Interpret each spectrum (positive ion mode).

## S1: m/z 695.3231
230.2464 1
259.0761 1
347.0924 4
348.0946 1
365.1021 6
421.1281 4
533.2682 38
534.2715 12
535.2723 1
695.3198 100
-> Ion formula probably C33H52NaO14+. tR 8.0 min.
Assigned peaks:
695.3198: precursor
533.2682: C27H42NaO9+ (loss of C6H10O5)
421.1281: C15H26NaO12+
365.1021: C12H22NaO11+
347.0924: C12H20NaO10+

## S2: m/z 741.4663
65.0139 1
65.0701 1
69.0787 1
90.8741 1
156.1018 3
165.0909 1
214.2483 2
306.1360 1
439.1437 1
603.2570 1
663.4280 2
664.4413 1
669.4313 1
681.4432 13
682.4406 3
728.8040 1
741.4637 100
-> Ion formula probably C45H66NaO7+. A better scan would help confirm this. Estimated probability 0.77. tR 7.9 min.
Assigned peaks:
741.4637: precursor
681.4432: C43H62NaO5+ (loss of C2H4O2)

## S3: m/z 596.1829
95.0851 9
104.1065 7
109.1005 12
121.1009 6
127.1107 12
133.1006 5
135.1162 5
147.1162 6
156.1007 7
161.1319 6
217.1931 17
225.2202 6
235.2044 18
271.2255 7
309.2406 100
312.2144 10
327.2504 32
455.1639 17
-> Mass differences fit C2H8NO4P to 455.1639. Low-mass fragments fit 156.1007 C8H14NO2+, 147.1162 C11H15+, 135.1162 C10H15+, 133.1006 C10H13+, 127.1107 C8H15O+, 109.1005 C8H13+, 104.1065 C5H14NO+, 95.0851 C7H11+. Formula: undetermined. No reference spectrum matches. tR 8.0 min.

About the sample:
Source given for the study: environmental samples
Instrument: LTQ Orbitrap Elite
Run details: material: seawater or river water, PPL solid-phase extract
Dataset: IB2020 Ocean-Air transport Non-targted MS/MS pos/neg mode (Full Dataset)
